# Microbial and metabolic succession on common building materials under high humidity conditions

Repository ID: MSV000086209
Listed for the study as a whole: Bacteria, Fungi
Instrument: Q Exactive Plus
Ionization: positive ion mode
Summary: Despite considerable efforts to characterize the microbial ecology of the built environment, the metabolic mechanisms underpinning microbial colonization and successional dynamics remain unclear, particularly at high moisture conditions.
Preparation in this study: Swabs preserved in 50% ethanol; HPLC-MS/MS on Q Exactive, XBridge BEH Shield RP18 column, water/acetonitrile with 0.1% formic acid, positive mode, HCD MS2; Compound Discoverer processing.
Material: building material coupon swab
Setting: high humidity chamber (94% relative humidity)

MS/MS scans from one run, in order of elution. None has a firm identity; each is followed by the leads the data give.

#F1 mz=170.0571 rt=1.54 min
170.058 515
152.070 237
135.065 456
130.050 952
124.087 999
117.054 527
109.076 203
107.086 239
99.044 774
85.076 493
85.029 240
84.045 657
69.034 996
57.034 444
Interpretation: Ion formula C6H13KNO2+; adduct and structure open. This ion alone may not settle the call.

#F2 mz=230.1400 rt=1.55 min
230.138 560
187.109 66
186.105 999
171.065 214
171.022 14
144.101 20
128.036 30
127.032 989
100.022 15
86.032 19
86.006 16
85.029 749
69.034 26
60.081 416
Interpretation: Fragments with one fitting formula: 85.029 C4H5O2+, 60.081 C3H10N+. No formula scored well. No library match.

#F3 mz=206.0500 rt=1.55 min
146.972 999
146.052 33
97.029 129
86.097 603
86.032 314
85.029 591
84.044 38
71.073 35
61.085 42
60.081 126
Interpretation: Fragments with one fitting formula: 97.029 C5H5O2+, 86.097 C5H12N+, 85.029 C4H5O2+, 60.081 C3H10N+. No formula scored well. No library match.

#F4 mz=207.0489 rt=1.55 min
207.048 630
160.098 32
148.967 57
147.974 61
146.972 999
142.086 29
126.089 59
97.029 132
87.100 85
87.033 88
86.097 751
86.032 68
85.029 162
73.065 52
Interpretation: Likely choline sulfate, C[N+](C)(C)CCOS(=O)(=O)[O-] (C5H13NO4S, [M+Na]+). Class: Organic sulfuric acids and derivatives. The selected precursor is its M+1 isotope peak. Estimated probability 0.74.

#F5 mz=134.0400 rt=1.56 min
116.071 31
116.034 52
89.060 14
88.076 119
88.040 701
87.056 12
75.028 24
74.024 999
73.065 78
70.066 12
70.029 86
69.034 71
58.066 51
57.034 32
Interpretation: Fragments with one fitting formula: 73.065 C4H9O+, 70.029 C3H4NO+, 58.066 C3H8N+. No formula scored well. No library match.

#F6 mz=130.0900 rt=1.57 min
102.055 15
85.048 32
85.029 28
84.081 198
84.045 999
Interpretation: No formula scored well. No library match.

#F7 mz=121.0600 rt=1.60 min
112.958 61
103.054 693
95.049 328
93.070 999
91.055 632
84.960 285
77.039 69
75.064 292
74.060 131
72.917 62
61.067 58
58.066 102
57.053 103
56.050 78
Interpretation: Fragments with one fitting formula: 74.060 C3H8NO+. No formula scored well. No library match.

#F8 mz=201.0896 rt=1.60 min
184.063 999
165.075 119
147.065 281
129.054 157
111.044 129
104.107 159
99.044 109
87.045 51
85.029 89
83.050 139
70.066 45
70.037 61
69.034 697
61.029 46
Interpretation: Losses from the precursor: NH3 to 184.063. Fragments with one fitting formula: 111.044 C6H7O2+, 104.107 C5H14NO+, 99.044 C5H7O2+, 87.045 C4H7O2+, 85.029 C4H5O2+, 83.050 C5H7O+, 69.034 C4H5O+. No formula scored well. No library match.

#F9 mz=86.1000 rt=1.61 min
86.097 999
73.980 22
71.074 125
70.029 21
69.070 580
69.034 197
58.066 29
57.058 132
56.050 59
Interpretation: No formula scored well. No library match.

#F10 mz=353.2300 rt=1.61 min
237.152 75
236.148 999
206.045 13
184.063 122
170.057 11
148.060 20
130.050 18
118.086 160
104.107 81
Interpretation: Fragments with one fitting formula: 118.086 C5H12NO2+, 104.107 C5H14NO+. No formula scored well. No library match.

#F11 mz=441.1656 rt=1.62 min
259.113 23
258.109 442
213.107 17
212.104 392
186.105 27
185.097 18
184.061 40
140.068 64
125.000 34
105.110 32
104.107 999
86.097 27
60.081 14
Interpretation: Fragments with one fitting formula: 104.107 C5H14NO+. No formula scored well. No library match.

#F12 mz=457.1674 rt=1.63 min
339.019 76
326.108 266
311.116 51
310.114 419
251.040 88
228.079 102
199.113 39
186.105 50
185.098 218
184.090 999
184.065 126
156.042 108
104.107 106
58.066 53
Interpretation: Best ion formula, uncertain: C18H29N6O4S2+. Estimated probability 0.52.
Peaks: 58.066 C3H8N+; 104.107 C5H14NO+; 156.042 C7H8O4+•; 184.065 C6H10N5S+; 184.090 C8H14N3S+; 186.105 C8H16N3S+; 228.079 C9H14N3O2S+; 251.040 C9H15O4S2+; 310.114 C12H24NO4S2+
Candidates for C18H28N6O4S2 [M+H]+, with the chance of each: C[N+](C)(C)C(Cc1[nH]cnc1SSc1nc[nH]c1CC(C(=O)[O-])[N+](C)(C)C)C(=O)[O-] 26%; CN(C)C(Cc1ncn(C)c1SSc1c(CC(C(=O)O)N(C)C)ncn1C)C(=O)O 15%; none of these 59%

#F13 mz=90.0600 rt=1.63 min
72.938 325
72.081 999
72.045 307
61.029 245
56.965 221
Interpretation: No formula scored well. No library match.

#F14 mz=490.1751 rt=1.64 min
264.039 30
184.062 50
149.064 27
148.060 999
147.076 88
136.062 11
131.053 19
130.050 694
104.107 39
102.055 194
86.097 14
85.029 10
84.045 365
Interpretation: Probably not a sample metabolite as such: magnesium adduct ion, MgC17H30N4O11+. Estimated probability 0.56.

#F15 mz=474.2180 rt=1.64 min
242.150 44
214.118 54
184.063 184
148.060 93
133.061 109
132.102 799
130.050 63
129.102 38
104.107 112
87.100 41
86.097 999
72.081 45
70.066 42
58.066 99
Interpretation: Fragments with one fitting formula: 132.102 C6H14NO2+, 130.050 C5H8NO3+, 104.107 C5H14NO+, 86.097 C5H12N+. No formula scored well. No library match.

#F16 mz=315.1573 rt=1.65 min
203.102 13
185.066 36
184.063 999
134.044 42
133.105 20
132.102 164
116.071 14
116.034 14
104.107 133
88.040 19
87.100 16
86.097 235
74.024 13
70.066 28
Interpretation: Fragments with one fitting formula: 132.102 C6H14NO2+, 104.107 C5H14NO+, 86.097 C5H12N+. No formula scored well. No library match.

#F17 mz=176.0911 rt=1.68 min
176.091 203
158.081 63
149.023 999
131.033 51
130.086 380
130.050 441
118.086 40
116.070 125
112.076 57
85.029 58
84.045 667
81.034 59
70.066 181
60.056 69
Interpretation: Ion formula C7H14NO4+; adduct and structure open. Class: Carboxylic acids and derivatives. A better scan would help confirm this. Estimated probability 0.97.
Peaks: 70.066 C4H8N+; 81.034 C5H5O+; 84.045 C4H6NO+; 85.029 C4H5O2+; 112.076 C6H10NO+; 116.070 C5H10NO2+; 118.086 C5H12NO2+; 130.050 C5H8NO3+; 130.086 C6H12NO2+; 131.033 C5H7O4+; 158.081 C7H12NO3+; 176.091 C7H14NO4+ precursor

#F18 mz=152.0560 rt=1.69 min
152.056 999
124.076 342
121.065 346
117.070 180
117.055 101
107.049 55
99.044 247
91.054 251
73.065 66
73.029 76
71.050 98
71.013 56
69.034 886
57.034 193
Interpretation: Ion formula C5H6N5O+; adduct and structure open. A better scan would help confirm this.

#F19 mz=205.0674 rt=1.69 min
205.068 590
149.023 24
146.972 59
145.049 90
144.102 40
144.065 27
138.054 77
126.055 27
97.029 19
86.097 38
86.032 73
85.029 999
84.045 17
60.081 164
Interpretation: Likely Mannitol, OCC(O)C(O)C(O)C(O)CO or a close isomer (C6H14O6, [M+Na]+). Class: Organooxygen compounds. Estimated probability 0.88.
Peaks: 85.029 C4H5O2+; 145.049 C6H9O4+; 205.068 C6H14NaO6+ precursor
Candidates for C6H14O6 [M+Na]+, with the chance of each: Mannitol, OCC(O)C(O)C(O)C(O)CO 88%; none of these 12%

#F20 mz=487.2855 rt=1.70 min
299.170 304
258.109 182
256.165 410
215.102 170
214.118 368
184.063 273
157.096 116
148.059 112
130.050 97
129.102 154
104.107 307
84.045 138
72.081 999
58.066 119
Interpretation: Best ion formula, uncertain: C21H39N6O7+. Estimated probability 0.65.
Peaks: 58.066 C3H8N+; 72.081 C4H10N+; 84.045 C4H6NO+; 104.107 C5H14NO+; 129.102 C6H13N2O+; 130.050 C5H8NO3+; 157.096 C7H13N2O2+; 184.063 C11H8N2O+•; 214.118 C9H16N3O3+; 215.102 C9H15N2O4+; 256.165 C12H22N3O3+; 258.109 C10H16N3O5+; 299.170 C13H23N4O4+

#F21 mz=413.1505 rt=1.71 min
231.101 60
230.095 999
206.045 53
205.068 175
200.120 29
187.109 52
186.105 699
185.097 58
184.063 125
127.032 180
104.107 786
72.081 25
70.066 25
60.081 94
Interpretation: Fragments with one fitting formula: 104.107 C5H14NO+, 60.081 C3H10N+. No formula scored well. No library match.

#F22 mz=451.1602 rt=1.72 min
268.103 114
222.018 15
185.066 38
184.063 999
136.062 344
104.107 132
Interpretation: Fragments with one fitting formula: 136.062 C5H6N5+, 104.107 C5H14NO+. No formula scored well. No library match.

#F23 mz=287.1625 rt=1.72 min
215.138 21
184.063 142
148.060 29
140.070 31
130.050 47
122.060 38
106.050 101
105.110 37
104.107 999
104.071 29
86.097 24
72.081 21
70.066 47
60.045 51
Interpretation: Fragments with one fitting formula: 104.107 C5H14NO+, 60.045 C2H6NO+. No formula scored well. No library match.

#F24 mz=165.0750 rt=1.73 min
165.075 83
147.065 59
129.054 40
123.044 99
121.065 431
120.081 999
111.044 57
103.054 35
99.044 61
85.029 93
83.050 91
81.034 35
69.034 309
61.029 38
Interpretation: Fragments with one fitting formula: 99.044 C5H7O2+. No formula scored well. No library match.

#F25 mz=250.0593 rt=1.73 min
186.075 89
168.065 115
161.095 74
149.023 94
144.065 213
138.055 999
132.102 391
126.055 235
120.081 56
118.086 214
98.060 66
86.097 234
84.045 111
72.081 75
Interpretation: Best ion formula, uncertain: C7H18KNO4P+. This ion alone may not settle the call.

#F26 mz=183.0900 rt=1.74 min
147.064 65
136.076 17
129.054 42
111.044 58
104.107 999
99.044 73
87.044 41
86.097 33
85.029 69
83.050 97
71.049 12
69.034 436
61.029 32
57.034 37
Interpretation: Fragments with one fitting formula: 111.044 C6H7O2+, 104.107 C5H14NO+. No formula scored well. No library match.

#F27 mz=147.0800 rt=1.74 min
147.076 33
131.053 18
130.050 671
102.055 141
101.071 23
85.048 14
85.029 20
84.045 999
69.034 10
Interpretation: No formula scored well. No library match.

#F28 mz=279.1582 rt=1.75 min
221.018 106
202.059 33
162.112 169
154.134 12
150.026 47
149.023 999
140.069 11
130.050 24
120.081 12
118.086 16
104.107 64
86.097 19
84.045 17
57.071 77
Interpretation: Ion C16H23O4+, likely [M+H]+ of C16H22O4; structure open. Class: Benzene and substituted derivatives. A better scan would help confirm this. Estimated probability 0.74.
Peaks: 57.071 C4H9+; 149.023 C8H5O3+
Candidates for C16H22O4 [M+H]+, with the chance of each: Dibutyl phthalate, CCCCOC(=O)c1ccccc1C(=O)OCCCC 30%; Diisobutyl phthalate, CC(C)COC(=O)c1ccccc1C(=O)OCC(C)C 6%; MEHP, CCCCC(CC)COC(=O)c1ccccc1C(=O)O 4%; Octyl hydrogen phthalate, CCCCCCCCOC(=O)c1ccccc1C(=O)O 3%; none of these 57%

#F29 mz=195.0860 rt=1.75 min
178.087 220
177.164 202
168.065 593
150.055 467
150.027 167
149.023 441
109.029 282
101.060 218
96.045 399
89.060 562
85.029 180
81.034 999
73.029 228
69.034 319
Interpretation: [M+H]+ of C7H14O6; a weak lead is Quebrachitol, COC1C(O)C(O)C(O)C(O)C1O or something close to it. Estimated probability 0.58.
Peaks: 69.034 C4H5O+; 73.029 C3H5O2+; 81.034 C5H5O+; 85.029 C4H5O2+; 89.060 C4H9O2+; 101.060 C5H9O2+; 109.029 C6H5O2+
Candidates for C7H14O6 [M+H]+, with the chance of each: Quebrachitol, COC1C(O)C(O)C(O)C(O)C1O 25%; none of these 75%
